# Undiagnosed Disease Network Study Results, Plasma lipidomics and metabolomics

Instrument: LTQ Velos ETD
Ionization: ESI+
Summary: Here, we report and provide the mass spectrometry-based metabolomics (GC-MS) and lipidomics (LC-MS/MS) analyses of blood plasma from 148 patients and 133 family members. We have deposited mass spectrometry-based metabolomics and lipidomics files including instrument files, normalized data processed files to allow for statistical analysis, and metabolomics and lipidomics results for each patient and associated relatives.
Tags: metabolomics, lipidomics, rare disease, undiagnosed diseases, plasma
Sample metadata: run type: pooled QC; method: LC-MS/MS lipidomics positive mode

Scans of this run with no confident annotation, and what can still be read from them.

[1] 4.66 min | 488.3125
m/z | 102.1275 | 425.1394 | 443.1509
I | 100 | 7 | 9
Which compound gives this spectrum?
Low-mass fragments fit 102.1275 C6H16N+. Formula candidates: C25H47NO6P+ 0.18. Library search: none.

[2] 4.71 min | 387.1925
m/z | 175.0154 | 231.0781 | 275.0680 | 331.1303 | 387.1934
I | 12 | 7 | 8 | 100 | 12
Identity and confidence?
Mass differences fit C4H8 to 331.1303. Formula candidates: C19H32O6P+ 0.46. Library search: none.

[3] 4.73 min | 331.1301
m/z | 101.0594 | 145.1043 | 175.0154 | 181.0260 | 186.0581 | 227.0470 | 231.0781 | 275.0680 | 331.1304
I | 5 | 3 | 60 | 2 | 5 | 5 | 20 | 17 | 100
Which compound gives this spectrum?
Best ion formula, uncertain: C15H24O6P+. Confidence 0.50.
Fragment ions: 331.1304 C15H24O6P+ precursor; 275.0680 C11H16O6P+ loss of C4H8; 231.0781 C10H16O4P+; 227.0470 C10H12O4P+; 175.0154 C6H8O4P+; 101.0594 C5H9O2+
Chance of each structure for C15H23O6P [M+H]+: CCCCOP(=O)(OCC1(CO)COC1)Oc1ccccc1 (in silico) (0.15); other (0.85)

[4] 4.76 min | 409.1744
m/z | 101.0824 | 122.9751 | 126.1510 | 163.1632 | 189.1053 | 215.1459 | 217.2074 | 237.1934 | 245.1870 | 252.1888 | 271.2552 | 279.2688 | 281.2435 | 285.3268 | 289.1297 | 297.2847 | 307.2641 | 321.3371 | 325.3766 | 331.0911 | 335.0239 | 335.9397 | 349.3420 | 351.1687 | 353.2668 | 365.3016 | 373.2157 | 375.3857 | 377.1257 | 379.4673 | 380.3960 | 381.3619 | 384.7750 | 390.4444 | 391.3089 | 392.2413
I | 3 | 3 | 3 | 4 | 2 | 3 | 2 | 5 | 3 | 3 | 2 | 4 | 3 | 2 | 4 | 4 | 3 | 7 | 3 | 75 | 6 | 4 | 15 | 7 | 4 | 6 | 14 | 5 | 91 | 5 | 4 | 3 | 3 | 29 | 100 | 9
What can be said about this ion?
Best ion formula, uncertain: C23H25N2O5+. A better scan would help confirm this.

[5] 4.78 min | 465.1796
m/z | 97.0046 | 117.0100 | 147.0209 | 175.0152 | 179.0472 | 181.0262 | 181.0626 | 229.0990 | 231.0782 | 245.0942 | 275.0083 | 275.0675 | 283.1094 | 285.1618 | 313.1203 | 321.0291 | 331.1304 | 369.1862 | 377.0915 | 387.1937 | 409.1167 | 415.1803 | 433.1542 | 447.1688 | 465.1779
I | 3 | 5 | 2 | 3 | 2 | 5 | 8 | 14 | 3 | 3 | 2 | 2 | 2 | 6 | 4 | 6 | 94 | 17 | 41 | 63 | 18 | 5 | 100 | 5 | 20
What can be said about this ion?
Mass differences fit CH4O to 433.1542, C4H8 to 409.1167. Formula candidates: C20H35O8P2+ 0.63. Top candidate: [M+H]+ of C20H34O8P2. Assuming C20H35O8P2+: fragment formulas: 447.1688 C20H33O7P2+, 433.1542 C19H31O7P2+, 409.1167 C16H27O8P2+, 377.0915 C15H23O7P2+, 321.0291 C11H15O7P2+, 313.1203 C15H22O5P+, 285.1618 C15H26O3P+, 229.0990 C11H18O3P+, 181.0626 C6H14O4P+, 181.0262 C5H10O5P+. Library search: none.

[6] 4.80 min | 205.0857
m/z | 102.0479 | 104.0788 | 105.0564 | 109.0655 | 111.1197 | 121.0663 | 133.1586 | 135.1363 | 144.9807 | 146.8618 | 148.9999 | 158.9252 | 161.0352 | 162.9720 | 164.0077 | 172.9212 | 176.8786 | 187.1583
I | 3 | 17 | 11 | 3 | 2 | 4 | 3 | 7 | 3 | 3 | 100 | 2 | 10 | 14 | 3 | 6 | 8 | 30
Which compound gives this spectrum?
Best ion formula, uncertain: C12H13O3+. A better scan would help confirm this. Much of the strong signal is not assigned to this ion.

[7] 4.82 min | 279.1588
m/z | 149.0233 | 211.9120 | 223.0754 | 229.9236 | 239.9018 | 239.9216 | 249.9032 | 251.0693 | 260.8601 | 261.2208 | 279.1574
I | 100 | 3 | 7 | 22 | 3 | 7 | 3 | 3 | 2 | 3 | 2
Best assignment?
[M+H]+ of C16H22O4; a weak lead is Dibutyl phthalate, CCCCOC(=O)c1ccccc1C(=O)OCCCC or something close to it. Confidence 0.59.
Fragment ions: 279.1574 C16H23O4+ precursor; 149.0233 C8H5O3+
Chance of each structure for C16H22O4 [M+H]+: Dibutyl phthalate, CCCCOC(=O)c1ccccc1C(=O)OCCCC (0.59); other (0.41)

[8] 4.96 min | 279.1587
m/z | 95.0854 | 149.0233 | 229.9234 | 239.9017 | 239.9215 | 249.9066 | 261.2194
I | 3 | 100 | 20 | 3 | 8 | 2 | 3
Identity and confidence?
Ion C16H23O4+, likely [M+H]+ of C16H22O4; structure open. Class: Benzene and substituted derivatives. Confidence 0.92.
Fragment ions: 149.0233 C8H5O3+
Chance of each structure for C16H22O4 [M+H]+: Dibutyl phthalate, CCCCOC(=O)c1ccccc1C(=O)OCCCC (0.30); Diisobutyl phthalate, CC(C)COC(=O)c1ccccc1C(=O)OCC(C)C (0.08); MEHP, CCCCC(CC)COC(=O)c1ccccc1C(=O)O (0.05); Octyl hydrogen phthalate, CCCCCCCCOC(=O)c1ccccc1C(=O)O (0.05); other (0.52)

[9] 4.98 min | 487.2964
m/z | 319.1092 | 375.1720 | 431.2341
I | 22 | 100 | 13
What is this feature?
Tentatively CC(C)(C)c1cc2c(c(C(C)(C)C)c1)OP(=O)(O)Oc1c(cc(C(C)(C)C)cc1C(C)(C)C)C2 (C29H43O4P, [M+H]+). Confidence 0.54.
Fragment ions: 431.2341 C25H36O4P+ loss of C4H8; 375.1720 C21H28O4P+; 319.1092 C17H20O4P+
Chance of each structure for C29H43O4P [M+H]+: CC(C)(C)c1cc2c(c(C(C)(C)C)c1)OP(=O)(O)Oc1c(cc(C(C)(C)C)cc1C(C)(C)C)C2 (0.54); CC(C)(C)c1ccc2c(C(C)(C)C)c1Cc1c(C(C)(C)C)ccc(c1C(C)(C)C)OP(=O)(O)O2 (0.04); COP1(=O)Oc2c(cc(C(C)(C)C)cc2C(C)(C)C)-c2cc(C(C)(C)C)cc(C(C)(C)C)c2O1 (0.04); CC(C)(C)c1cc2c(c(C(C)(C)C)c1)Cc1c(cc(C(C)(C)C)cc1C(C)(C)C)OP(=O)(O)O2 (0.04); other (0.34)

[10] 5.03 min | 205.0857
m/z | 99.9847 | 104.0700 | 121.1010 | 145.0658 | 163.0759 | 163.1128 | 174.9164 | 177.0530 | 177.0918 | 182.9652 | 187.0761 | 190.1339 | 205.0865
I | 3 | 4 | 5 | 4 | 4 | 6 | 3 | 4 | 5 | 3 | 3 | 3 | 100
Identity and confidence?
Best ion formula, uncertain: C12H13O3+.

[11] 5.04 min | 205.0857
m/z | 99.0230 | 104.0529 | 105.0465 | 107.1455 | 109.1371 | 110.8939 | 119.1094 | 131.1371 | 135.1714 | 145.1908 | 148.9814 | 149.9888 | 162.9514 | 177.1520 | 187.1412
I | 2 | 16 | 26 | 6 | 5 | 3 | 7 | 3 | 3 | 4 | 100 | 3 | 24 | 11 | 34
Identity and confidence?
Best ion formula, uncertain: C12H13O3+. A better scan would help confirm this. Much of the strong signal is not assigned to this ion.

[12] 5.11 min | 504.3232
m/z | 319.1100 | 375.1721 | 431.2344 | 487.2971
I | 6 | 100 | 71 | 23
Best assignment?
Best ion formula, uncertain: C29H47NO4P+. Confidence 0.59.
Fragment ions: 487.2971 C29H44O4P+ loss of NH3; 431.2344 C25H36O4P+ loss of C4H11N; 375.1721 C21H28O4P+; 319.1100 C17H20O4P+
Chance of each structure for C29H43O4P [M+NH4]+: CC(C)(C)c1cc2c(c(C(C)(C)C)c1)OP(=O)(O)Oc1c(cc(C(C)(C)C)cc1C(C)(C)C)C2 (0.47); other (0.53)

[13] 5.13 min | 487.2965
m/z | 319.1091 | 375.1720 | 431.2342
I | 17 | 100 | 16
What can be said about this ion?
Tentatively CC(C)(C)c1cc2c(c(C(C)(C)C)c1)OP(=O)(O)Oc1c(cc(C(C)(C)C)cc1C(C)(C)C)C2 (C29H43O4P, [M+H]+). Class: Organic phosphoric acids and derivatives. Confidence 0.54.
Fragment ions: 431.2342 C25H36O4P+ loss of C4H8; 375.1720 C21H28O4P+; 319.1091 C17H20O4P+
Chance of each structure for C29H43O4P [M+H]+: CC(C)(C)c1cc2c(c(C(C)(C)C)c1)OP(=O)(O)Oc1c(cc(C(C)(C)C)cc1C(C)(C)C)C2 (0.54); CC(C)(C)c1ccc2c(C(C)(C)C)c1Cc1c(C(C)(C)C)ccc(c1C(C)(C)C)OP(=O)(O)O2 (0.04); COP1(=O)Oc2c(cc(C(C)(C)C)cc2C(C)(C)C)-c2cc(C(C)(C)C)cc(C(C)(C)C)c2O1 (0.04); CC(C)(C)c1cc2c(c(C(C)(C)C)c1)Cc1c(cc(C(C)(C)C)cc1C(C)(C)C)OP(=O)(O)O2 (0.04); other (0.34)

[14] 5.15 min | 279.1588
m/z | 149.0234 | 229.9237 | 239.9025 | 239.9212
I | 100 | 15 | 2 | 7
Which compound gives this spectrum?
Ion C16H23O4+, likely [M+H]+ of C16H22O4; structure open. Confidence 0.92.
Fragment ions: 149.0234 C8H5O3+
Chance of each structure for C16H22O4 [M+H]+: Dibutyl phthalate, CCCCOC(=O)c1ccccc1C(=O)OCCCC (0.30); Diisobutyl phthalate, CC(C)COC(=O)c1ccccc1C(=O)OCC(C)C (0.08); MEHP, CCCCC(CC)COC(=O)c1ccccc1C(=O)O (0.05); Octyl hydrogen phthalate, CCCCCCCCOC(=O)c1ccccc1C(=O)O (0.05); other (0.52)

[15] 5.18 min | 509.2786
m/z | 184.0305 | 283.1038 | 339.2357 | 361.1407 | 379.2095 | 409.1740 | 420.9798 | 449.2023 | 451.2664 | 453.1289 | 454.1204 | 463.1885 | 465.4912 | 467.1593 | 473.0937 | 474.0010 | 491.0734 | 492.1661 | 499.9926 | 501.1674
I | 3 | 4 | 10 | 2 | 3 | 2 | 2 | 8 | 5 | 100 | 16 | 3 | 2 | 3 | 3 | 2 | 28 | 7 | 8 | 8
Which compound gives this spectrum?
Best ion formula, uncertain: C29H43NaO4P+. This ion alone may not settle the call. Much of the strong signal is not assigned to this ion.
